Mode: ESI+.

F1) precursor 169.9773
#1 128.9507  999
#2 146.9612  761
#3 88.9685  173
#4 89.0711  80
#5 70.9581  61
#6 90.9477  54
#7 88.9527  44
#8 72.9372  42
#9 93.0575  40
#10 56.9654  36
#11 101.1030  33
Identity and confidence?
Reads as inorganic or metal-containing ion. Retention time: 237 s.

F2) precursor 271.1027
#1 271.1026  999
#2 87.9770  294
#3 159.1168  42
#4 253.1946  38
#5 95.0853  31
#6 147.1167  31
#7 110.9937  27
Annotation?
Formula: undetermined. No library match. Retention time: 238 s.

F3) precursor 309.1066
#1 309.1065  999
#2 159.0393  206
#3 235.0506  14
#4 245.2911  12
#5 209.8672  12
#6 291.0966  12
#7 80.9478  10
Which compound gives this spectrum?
Ranked ion formulas (unconfirmed): C14H17N2O6+, score 0.36. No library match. Retention time: 239 s.

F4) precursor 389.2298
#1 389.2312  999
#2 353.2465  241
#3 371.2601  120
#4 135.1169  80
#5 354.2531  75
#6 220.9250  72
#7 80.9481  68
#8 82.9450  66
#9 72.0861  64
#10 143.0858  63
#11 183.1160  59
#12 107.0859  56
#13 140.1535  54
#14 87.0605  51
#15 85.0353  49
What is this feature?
Tentative composition C21H34NaO5+. A better scan would help confirm this. Retention time: 240 s.

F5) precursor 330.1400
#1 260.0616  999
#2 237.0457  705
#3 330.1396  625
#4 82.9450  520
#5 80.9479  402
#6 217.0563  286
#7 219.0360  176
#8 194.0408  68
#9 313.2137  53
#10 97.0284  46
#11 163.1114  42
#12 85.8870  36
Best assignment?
The ion is C12H20N5O6+. This ion alone may not settle the call. Retention time: 241 s.

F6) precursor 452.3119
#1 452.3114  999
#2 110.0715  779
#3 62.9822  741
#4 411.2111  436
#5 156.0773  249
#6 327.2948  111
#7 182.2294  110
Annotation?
Tentative composition C24H42N3O5+. Retention time: 242 s.

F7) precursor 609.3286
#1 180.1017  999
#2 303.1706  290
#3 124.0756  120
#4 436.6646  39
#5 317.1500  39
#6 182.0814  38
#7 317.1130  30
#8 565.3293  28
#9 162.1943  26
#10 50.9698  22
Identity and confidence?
Peaks explained: 303.1706 C17H23N2O3+, 180.1017 C10H14NO2+, 124.0756 C7H10NO+. Ion C33H45N4O7+, likely [M+H]+ of C33H44N4O7; structure open. Retention time: 250 s.
Candidates for C33H44N4O7 [M+H]+, with the chance of each: 0.30 CCC1=C(C)C(Cc2[nH]c(Cc3[nH]c(CC4NC(=O)C(C)=C4CCO)c(C)c3CCC(=O)O)c(CCC(=O)O)c2C)NC1=O | 0.04 CC=C1C(=O)NC(Cc2[nH]c(Cc3[nH]c(=CC4NC(=O)C(C)C4CC)c(=CO)c3CCC(=O)O)c(CCC(=O)O)c2C)C1C | 0.04 CCC1C(=O)NC(Cc2[nH]c(Cc3[nH]c(C=C4NC(=O)C(C)C4CC)c(C)c3CCC(=O)O)c(CCC(=O)O)c2C)C1=CO | 0.62 not listed

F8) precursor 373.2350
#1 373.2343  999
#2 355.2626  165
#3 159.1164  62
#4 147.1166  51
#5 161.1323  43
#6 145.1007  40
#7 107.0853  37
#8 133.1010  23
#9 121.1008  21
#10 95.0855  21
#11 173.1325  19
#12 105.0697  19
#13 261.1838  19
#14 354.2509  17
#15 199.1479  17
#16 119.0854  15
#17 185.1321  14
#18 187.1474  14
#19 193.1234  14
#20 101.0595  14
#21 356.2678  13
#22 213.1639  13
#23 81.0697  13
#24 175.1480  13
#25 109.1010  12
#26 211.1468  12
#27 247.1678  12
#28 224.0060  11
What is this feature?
Fragment formulas: 161.1323 C12H17+, 159.1164 C12H15+, 147.1166 C11H15+. Tentative composition C21H34NaO4+. Retention time: 250 s.
Candidates for C21H34O4 [M+Na]+, with the chance of each: 0.38 Tetrahydrocorticosterone, CC12CC(O)C3C(CCC4CC(O)CCC43C)C1CCC2C(=O)CO | 0.62 not listed

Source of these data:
Sample origin: Rattus
Mass spectrometer: Q Exactive
Preparation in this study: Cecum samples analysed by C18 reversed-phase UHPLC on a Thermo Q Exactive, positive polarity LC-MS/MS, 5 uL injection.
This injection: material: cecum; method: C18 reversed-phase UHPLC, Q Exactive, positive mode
Title: SEED - Rat Cecum
